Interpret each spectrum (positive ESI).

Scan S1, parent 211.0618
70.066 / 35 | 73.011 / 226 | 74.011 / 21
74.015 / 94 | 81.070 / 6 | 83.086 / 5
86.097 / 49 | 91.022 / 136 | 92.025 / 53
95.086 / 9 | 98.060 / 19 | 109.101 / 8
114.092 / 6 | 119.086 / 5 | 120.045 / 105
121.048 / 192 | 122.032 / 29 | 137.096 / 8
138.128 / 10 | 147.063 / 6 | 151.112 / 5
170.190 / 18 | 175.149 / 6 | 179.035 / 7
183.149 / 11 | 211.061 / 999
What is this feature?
Ion C10H12NO2S+, likely [M+H]+ of C10H11NO2S; structure open. What was isolated is the M+1 isotope of that ion. RT = 591 s

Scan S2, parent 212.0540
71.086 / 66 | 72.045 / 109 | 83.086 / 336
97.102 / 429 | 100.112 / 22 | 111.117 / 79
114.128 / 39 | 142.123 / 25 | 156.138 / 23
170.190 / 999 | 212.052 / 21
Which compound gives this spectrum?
Not annotated. RT = 591 s

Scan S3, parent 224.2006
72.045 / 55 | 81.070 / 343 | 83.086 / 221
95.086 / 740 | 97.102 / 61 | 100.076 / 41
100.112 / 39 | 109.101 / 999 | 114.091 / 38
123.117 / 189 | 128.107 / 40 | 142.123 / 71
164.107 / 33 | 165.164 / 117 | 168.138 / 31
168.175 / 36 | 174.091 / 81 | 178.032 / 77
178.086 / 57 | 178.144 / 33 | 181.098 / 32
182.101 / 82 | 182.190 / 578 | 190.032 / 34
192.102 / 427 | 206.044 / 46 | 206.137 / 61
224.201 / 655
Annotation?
Ion C14H26NO+, likely [M+H]+ of C14H25NO; structure open. RT = 591 s.
Peak assignments: 72.045: C3H6NO+ (loss of C11H20); 81.070: C6H9+ (loss of C8H17NO); 83.086: C6H11+ (loss of C8H15NO); 95.086: C7H11+ (loss of C7H15NO); 97.102: C7H13+ (loss of C7H13NO); 100.076: C5H10NO+ (loss of C9H16); 109.101: C8H13+ (loss of C6H13NO); 123.117: C9H15+ (loss of C5H11NO); 142.123: C8H16NO+ (loss of C6H10); 165.164: C12H21+ (loss of C2H5NO); 182.190: C12H24N+ (loss of C2H2O); 224.201: precursor

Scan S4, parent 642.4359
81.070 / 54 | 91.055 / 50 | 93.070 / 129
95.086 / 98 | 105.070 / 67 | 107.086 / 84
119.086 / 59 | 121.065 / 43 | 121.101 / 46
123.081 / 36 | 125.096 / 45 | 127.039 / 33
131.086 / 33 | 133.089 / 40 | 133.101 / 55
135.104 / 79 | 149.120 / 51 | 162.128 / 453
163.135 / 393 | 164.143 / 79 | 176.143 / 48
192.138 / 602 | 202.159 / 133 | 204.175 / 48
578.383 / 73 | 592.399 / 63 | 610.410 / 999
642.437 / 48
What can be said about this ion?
Precursor loses CH4O to 610.410. Candidate ion formulas, none certain: C38H60NO7+ (score 0.75, explains 97%). Top candidate: [M+H]+ of C38H59NO7. If C38H60NO7+: assigned ions: 610.410 C37H56NO6+, 592.399 C37H54NO5+, 578.383 C36H52NO5+, 204.175 C14H22N+, 202.159 C14H20N+, 192.138 C12H18NO+, 176.143 C12H18N+, 164.143 C11H18N+, 162.128 C11H16N+, 133.101 C10H13+, 125.096 C8H13O+, 121.101 C9H13+, 121.065 C8H9O+, 119.086 C9H11+, 107.086 C8H11+, 105.070 C8H9+, 95.086 C7H11+, 93.070 C7H9+, 91.055 C7H7+, 81.070 C6H9+. RT = 592 s

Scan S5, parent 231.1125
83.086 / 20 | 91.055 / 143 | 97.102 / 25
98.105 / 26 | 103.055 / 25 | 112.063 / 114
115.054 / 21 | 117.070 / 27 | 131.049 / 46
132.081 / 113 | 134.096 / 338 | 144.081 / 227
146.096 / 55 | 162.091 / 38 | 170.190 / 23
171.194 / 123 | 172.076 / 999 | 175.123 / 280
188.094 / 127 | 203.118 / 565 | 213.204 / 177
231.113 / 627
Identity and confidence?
Ion C13H15N2O2+, likely [M+H]+ of C13H14N2O2; structure open. RT = 592 s.
Peak assignments: 91.055: C7H7+ (loss of C6H8N2O2); 131.049: C9H7O+ (loss of C4H8N2O); 132.081: C9H10N+ (loss of C4H5NO2); 134.096: C9H12N+ (loss of C4H3NO2); 144.081: C10H10N+ (loss of C3H5NO2); 146.096: C10H12N+ (loss of C3H3NO2); 172.076: C11H10NO+ (loss of C2H5NO); 175.123: C11H15N2+ (loss of C2O2); 188.094: C11H12N2O+•; 203.118: C12H15N2O+ (loss of CO); 231.113: precursor
Possible structures for C13H14N2O2 [M+H]+ (probability): Streptodiketopiperazine B, C=C1NC(=O)C(Cc2ccccc2)N(C)C1=O, p=39%; 3-benzylidene-1,4-dimethylpiperazine-2,5-dione, CN1CC(=O)N(C)C(=Cc2ccccc2)C1=O, p=9%; something else, p=52%

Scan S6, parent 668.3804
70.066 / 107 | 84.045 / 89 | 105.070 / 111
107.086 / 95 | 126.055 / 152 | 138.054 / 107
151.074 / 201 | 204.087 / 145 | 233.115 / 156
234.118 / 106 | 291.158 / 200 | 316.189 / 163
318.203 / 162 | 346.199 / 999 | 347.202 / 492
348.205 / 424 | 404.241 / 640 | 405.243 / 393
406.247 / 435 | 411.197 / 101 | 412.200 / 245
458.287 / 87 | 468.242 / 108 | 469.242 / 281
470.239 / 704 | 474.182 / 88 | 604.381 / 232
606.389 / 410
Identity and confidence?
Low-mass fragments fit 126.055 C6H8NO2+, 107.086 C8H11+, 105.070 C8H9+. RT = 596 s

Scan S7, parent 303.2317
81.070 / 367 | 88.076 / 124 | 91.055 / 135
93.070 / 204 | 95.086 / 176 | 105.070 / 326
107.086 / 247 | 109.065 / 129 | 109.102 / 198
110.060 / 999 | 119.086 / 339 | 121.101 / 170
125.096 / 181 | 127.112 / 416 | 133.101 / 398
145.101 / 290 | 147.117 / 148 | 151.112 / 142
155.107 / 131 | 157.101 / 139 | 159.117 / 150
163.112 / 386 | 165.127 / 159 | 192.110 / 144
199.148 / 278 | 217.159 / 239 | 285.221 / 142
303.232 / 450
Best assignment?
Composition C20H31O2+; not identified further. RT = 596 s.
Peak assignments: 81.070: C6H9+; 91.055: C7H7+; 93.070: C7H9+; 95.086: C7H11+; 105.070: C8H9+ (loss of C12H22O2); 107.086: C8H11+ (loss of C12H20O2); 109.065: C7H9O+ (loss of C13H22O); 109.102: C8H13+ (loss of C12H18O2); 119.086: C9H11+ (loss of C11H20O2); 121.101: C9H13+ (loss of C11H18O2); 125.096: C8H13O+ (loss of C12H18O); 127.112: C8H15O+ (loss of C12H16O); 133.101: C10H13+ (loss of C10H18O2); 145.101: C11H13+ (loss of C9H18O2); 147.117: C11H15+ (loss of C9H16O2); 151.112: C10H15O+ (loss of C10H16O); 155.107: C9H15O2+ (loss of C11H16); 157.101: C12H13+ (loss of C8H18O2); 159.117: C12H15+ (loss of C8H16O2); 163.112: C11H15O+ (loss of C9H16O); 165.127: C11H17O+ (loss of C9H14O); 199.148: C15H19+ (loss of C5H12O2); 217.159: C15H21O+ (loss of C5H10O); 303.232: precursor

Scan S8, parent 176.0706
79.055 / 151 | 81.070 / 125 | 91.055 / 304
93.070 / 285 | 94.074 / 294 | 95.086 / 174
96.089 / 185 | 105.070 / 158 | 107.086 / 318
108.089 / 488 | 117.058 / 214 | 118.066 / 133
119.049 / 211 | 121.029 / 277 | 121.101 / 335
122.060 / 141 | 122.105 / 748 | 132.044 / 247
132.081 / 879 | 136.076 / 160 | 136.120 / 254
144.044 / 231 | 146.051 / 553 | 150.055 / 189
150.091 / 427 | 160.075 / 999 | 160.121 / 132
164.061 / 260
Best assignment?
Ion formula probably C10H10NO2+. RT = 602 s

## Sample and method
Organism: Streptomyces scabies
Acquired on: Q Exactive
Medium: MYM
Genotype: wild type
Extract: methanol
Title: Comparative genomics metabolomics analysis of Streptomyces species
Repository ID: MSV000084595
